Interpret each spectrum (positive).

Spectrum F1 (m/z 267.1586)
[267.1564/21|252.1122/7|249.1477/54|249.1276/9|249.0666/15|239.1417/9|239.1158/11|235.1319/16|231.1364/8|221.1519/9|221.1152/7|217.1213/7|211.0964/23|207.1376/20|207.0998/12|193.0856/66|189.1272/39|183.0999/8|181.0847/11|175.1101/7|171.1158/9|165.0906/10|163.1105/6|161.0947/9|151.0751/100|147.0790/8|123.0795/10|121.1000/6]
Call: Precursor loses H2O to 249.1477, CH4O to 235.1319, C4H8 to 211.0964, C2H4O2 to 207.1376. Fragments: 193.0856 C11H13O3+, 151.0751 C9H11O2+. Ion C15H23O4+, likely [M+H]+ of C15H22O4; structure open. (p = 0.77). Eluted at 10.5 min.

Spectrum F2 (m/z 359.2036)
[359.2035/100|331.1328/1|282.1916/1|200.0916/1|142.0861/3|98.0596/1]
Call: The ion is C16H32NaO7+. Another ion of the same compound would help confirm this. Eluted at 10.6 min.

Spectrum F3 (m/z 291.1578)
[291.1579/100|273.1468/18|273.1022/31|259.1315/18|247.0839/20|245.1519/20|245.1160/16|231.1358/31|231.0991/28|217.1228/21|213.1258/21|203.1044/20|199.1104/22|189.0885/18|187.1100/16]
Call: Precursor loses H2O to 273.1468, CH4O to 259.1315, CH2O2 to 245.1519, C2H4O2 to 231.1358. The ion is C17H23O4+. A better scan would help confirm this. Eluted at 11.0 min.

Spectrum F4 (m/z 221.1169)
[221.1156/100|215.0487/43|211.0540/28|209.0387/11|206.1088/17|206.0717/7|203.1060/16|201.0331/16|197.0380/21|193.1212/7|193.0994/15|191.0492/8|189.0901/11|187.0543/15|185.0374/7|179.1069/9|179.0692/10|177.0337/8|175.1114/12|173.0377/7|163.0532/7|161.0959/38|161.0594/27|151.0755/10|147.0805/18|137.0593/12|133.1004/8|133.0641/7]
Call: Precursor loses H2O to 203.1060, CH4O to 189.0901, CH2O2 to 175.1114, C2H4O2 to 161.0959. Best ion formula, uncertain: C13H17O3+. Eluted at 11.1 min.

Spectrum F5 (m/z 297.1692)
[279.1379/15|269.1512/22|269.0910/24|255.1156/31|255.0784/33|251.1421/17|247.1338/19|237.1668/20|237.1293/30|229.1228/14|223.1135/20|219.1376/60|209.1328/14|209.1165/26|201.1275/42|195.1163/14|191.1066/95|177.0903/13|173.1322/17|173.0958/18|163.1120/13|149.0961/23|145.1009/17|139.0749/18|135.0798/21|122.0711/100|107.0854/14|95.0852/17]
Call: Best ion formula, uncertain: C16H25O5+. (p = 0.77). Eluted at 11.2 min.

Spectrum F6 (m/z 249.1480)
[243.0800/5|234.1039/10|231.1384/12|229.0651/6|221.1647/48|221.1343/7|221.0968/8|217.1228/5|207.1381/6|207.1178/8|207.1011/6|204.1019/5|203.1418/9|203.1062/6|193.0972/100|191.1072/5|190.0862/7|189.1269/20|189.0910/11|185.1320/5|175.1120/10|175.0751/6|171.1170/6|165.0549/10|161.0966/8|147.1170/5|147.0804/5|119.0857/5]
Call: Precursor loses H2O to 231.1384, C2H4O2 to 189.1269. Fragment formulas: 231.1384 C15H19O2+, 189.1269 C13H17O+, 189.0910 C12H13O2+. Ion C15H21O3+, likely [M+H]+ of C15H20O3; structure open. Eluted at 11.2 min.

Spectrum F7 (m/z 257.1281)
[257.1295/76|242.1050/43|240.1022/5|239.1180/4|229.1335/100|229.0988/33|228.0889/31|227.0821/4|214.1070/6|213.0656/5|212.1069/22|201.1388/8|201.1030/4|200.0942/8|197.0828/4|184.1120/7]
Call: Precursor loses CO to 229.1335, CH3NO to 212.1069. Eluted at 11.5 min.

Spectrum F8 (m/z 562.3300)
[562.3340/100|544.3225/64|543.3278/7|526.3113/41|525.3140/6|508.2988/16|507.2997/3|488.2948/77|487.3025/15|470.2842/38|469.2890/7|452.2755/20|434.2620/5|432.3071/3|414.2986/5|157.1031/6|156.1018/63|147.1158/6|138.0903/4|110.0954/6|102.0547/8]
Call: Precursor loses 3 H2O to 508.2988. Small ions: 156.1018 C8H14NO2+, 102.0547 C4H8NO2+. Eluted at 11.7 min.

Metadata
Source given for the study: environmental samples
Instrument: Q Exactive
Preparation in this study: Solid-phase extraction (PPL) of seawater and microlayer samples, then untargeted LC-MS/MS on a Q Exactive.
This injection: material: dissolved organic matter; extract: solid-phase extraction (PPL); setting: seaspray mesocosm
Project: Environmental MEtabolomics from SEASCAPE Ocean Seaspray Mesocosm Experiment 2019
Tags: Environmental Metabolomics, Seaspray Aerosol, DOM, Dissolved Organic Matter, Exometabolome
